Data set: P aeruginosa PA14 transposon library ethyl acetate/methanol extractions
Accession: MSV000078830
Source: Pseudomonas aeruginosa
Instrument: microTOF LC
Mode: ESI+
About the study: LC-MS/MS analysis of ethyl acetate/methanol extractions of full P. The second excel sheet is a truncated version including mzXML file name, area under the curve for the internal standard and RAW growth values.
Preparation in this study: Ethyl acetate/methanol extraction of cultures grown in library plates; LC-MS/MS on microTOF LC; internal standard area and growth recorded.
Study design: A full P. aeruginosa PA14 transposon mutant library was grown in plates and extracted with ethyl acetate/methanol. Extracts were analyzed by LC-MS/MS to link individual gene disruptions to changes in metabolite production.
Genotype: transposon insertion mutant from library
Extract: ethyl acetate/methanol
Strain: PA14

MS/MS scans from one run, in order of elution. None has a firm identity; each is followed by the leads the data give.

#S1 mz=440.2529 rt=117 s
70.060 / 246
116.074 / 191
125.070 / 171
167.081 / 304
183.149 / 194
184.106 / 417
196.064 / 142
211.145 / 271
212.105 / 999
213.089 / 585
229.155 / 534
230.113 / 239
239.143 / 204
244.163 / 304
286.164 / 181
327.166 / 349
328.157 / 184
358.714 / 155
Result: Ion C20H34N5O6+, likely [M+H]+ of C20H33N5O6; structure open. This scan alone may not settle the call. Confidence 0.87.
Candidates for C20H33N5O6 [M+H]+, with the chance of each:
- CCC(C)C(N)C(=O)N1CCCC1C(=O)NC(CC(N)=O)C(=O)N1CCCC1C(=O)O (in silico): 0.05
- CC(C)CC(N)C(=O)N1CCCC1C(=O)NC(CC(N)=O)C(=O)N1CCCC1C(=O)O (in silico): 0.05
- none of these: 0.90

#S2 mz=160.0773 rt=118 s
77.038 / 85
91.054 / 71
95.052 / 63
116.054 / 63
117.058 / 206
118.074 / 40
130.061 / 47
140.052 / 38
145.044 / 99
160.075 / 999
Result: Ion formula probably C10H10NO+. This scan alone may not settle the call. Confidence 0.77.
Candidates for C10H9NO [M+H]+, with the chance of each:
- Hydroxymethylquinoline, Cc1cc(O)c2ccccc2n1: 0.19
- none of these: 0.81

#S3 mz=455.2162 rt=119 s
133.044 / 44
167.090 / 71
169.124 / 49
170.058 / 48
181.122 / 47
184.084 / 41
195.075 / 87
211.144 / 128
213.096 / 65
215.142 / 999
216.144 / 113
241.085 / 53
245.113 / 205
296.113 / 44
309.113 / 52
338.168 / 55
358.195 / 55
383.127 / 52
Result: Ion C20H31N4O8+, likely [M+H]+ of C20H30N4O8; structure open. Likely class: Polypeptides. This scan alone may not settle the call. Confidence 0.88.
Candidates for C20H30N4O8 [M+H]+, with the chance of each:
- CC(C)C(NC(=O)C1CCCN1C(=O)C(CCC(=O)O)NC(=O)C1CCC(=O)N1)C(=O)O (in silico): 0.18
- none of these: 0.82

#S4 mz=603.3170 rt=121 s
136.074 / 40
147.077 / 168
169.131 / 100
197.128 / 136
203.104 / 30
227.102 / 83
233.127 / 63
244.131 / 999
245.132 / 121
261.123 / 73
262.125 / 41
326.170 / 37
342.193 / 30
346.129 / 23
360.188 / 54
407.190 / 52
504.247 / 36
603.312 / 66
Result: [M+H]+ of C29H42N6O8; probably CC(C)C(N)C(=O)N1CCCC1C(=O)NC(Cc1ccc(O)cc1)C(=O)N1CCCC1C(=O)NC(CCC(N)=O)C(=O)O or a near isomer. Likely class: Polypeptides. Confidence 0.76.
Candidates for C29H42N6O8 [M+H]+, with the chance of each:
- CC(C)C(N)C(=O)N1CCCC1C(=O)NC(Cc1ccc(O)cc1)C(=O)N1CCCC1C(=O)NC(CCC(N)=O)C(=O)O: 0.76
- none of these: 0.24

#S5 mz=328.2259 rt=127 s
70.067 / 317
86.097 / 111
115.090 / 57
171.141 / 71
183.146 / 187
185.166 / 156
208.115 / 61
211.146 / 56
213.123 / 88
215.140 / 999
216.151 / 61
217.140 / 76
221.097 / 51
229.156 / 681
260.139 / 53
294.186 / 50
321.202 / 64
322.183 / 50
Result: Ion formula probably C16H30N3O4+. This scan alone may not settle the call. Confidence 0.85.
Candidates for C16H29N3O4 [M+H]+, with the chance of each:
- CCC(C)C(NC(=O)C1CCCN1C(=O)C(N)C(C)C)C(=O)O: 0.17
- Diprotin B, CC(C)CC(NC(=O)C1CCCN1C(=O)C(N)C(C)C)C(=O)O: 0.15
- Ile-Pro-Val, CCC(C)C(N)C(=O)N1CCCC1C(=O)NC(C(=O)O)C(C)C: 0.06
- none of these: 0.62

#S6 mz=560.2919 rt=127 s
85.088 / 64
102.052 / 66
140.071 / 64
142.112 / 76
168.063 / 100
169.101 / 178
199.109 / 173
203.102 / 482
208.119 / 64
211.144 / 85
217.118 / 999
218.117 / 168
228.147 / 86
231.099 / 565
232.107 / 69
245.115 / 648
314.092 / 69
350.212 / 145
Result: Ion C24H42N5O10+, likely [M+H]+ of C24H41N5O10; structure open. Likely class: Polypeptides. This scan alone may not settle the call. Confidence 0.87.
Candidates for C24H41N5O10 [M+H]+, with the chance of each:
- CCC(C)C(NC(=O)C(CCC(=O)O)NC(=O)C(N)C(C)O)C(=O)N1CCCC1C(=O)NC(C(=O)O)C(C)O (in silico): 0.10
- CC(C)CC(NC(=O)C(CCC(=O)O)NC(=O)C(N)C(C)O)C(=O)N1CCCC1C(=O)NC(C(=O)O)C(C)O (in silico): 0.06
- none of these: 0.84

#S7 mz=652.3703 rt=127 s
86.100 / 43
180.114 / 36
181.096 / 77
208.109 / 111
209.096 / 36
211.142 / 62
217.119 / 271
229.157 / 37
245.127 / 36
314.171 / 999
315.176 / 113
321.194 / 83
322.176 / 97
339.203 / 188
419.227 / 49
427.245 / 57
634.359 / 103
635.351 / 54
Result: Precursor loses H2O to 634.359. Ion C30H50N7O9+, likely [M+H]+ of C30H49N7O9; structure open. Likely class: Polypeptides. Confidence 0.88.
Candidates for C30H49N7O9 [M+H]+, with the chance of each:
- CC(C)CC(NC(=O)C1CCCN1C(=O)C(N)CCC(N)=O)C(=O)N1CCCC1C(=O)N1CCCC1C(=O)NC(C(=O)O)C(C)O (in silico): 0.13
- none of these: 0.87

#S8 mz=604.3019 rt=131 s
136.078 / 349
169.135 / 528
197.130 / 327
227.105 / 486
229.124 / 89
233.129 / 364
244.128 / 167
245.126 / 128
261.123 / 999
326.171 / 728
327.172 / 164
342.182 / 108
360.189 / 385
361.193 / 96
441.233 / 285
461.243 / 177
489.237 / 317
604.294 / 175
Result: Ion formula probably C29H42N5O9+. This scan alone may not settle the call. Confidence 0.70.
Candidates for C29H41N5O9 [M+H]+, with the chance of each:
- beta-casochemotide-1, CC(C)C(NC(=O)C1CCCN1C(=O)C(N)Cc1ccc(O)cc1)C(=O)NC(CCC(=O)O)C(=O)N1CCCC1C(=O)O: 0.45
- none of these: 0.55

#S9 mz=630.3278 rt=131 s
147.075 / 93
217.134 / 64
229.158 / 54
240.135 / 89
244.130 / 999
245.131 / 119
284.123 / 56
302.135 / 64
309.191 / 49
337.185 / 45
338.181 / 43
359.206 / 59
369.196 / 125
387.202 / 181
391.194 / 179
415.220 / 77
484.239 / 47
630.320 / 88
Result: Ion C30H44N7O8+, likely [M+H]+ of C30H43N7O8; structure open. Likely class: Polypeptides. This scan alone may not settle the call. Confidence 0.92.
Candidates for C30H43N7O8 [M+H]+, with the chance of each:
- NCCCCC(NC(=O)C1CCC(=O)N1)C(=O)NC(Cc1ccccc1)C(=O)N1CCCC1C(=O)NC(CCC(N)=O)C(=O)O (in silico): 0.20
- none of these: 0.80

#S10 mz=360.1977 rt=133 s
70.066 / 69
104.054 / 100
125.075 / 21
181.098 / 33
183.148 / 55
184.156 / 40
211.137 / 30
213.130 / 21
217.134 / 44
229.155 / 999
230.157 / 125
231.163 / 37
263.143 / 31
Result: Ion formula probably C16H30N3O4S+. This scan alone may not settle the call. Confidence 0.56.
Candidates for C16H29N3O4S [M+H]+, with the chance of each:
- Met-Pro-Ile, CCC(C)C(NC(=O)C1CCCN1C(=O)C(N)CCSC)C(=O)O: 0.21
- Met-Pro-Leu, CSCCC(N)C(=O)N1CCCC1C(=O)NC(CC(C)C)C(=O)O: 0.07
- none of these: 0.72

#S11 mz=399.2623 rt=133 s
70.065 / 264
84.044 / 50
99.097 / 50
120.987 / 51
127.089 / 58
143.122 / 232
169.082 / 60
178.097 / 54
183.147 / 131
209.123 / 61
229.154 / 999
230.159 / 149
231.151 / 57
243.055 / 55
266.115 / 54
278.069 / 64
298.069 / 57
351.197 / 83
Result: Ion formula probably C19H35N4O5+. Confidence 0.61.
Candidates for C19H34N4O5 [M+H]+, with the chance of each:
- CCC(C)C(NC(=O)C1CCCN1C(=O)C(NC(=O)C(C)N)C(C)C)C(=O)O: 0.15
- CCC(C)C(NC(=O)C1CCCN1C(=O)C(NC(=O)CN)C(C)CC)C(=O)O (in silico): 0.03
- none of these: 0.82

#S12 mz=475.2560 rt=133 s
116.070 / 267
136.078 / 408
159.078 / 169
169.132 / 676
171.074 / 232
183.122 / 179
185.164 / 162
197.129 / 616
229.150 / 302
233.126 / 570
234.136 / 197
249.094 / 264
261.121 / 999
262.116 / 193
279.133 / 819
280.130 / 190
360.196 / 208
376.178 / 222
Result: Ion C24H35N4O6+, likely [M+H]+ of C24H34N4O6; structure open. Likely class: Polypeptides. This scan alone may not settle the call. Confidence 0.83.
Candidates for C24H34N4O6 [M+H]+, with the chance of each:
- CC(C)C(N)C(=O)N1CCCC1C(=O)NC(Cc1ccc(O)cc1)C(=O)N1CCCC1C(=O)O (in silico): 0.18
- none of these: 0.82

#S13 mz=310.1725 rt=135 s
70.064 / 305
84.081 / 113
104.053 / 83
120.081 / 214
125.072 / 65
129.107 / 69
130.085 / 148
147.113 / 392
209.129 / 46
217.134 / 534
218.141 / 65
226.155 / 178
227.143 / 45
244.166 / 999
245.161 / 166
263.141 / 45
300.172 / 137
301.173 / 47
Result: Ion formula probably C19H21FN3+. This scan alone may not settle the call. Much of the strong signal is not assigned to this ion.

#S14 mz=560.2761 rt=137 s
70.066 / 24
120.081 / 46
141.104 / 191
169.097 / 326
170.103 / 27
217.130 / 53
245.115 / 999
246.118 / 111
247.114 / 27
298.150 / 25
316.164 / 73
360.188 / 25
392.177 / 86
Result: [M+H]+ of C27H37N5O8; probably CC(N)C(=O)N1CCCC1C(=O)NC(Cc1ccccc1)C(=O)N1CCCC1C(=O)NC(CCC(=O)O)C(=O)O or a near isomer. Likely class: Polypeptides. Confidence 0.78.
Candidates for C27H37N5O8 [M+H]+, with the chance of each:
- CC(N)C(=O)N1CCCC1C(=O)NC(Cc1ccccc1)C(=O)N1CCCC1C(=O)NC(CCC(=O)O)C(=O)O: 0.78
- none of these: 0.22

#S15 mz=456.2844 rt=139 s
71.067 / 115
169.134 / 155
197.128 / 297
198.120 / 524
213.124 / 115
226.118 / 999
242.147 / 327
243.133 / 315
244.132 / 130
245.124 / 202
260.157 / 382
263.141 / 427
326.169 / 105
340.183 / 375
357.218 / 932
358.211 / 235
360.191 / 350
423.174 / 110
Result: Ion C21H38N5O6+, likely [M+H]+ of C21H37N5O6; structure open. This scan alone may not settle the call. Confidence 0.71.
Candidates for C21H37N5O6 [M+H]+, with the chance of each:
- CC(C)CC(NC(=O)C(CCC(N)=O)NC(=O)C1CCCN1C(=O)C(N)C(C)C)C(=O)O (in silico): 0.11
- CCC(C)C(NC(=O)C(CCC(N)=O)NC(=O)C1CCCN1C(=O)C(N)C(C)C)C(=O)O (in silico): 0.04
- none of these: 0.85
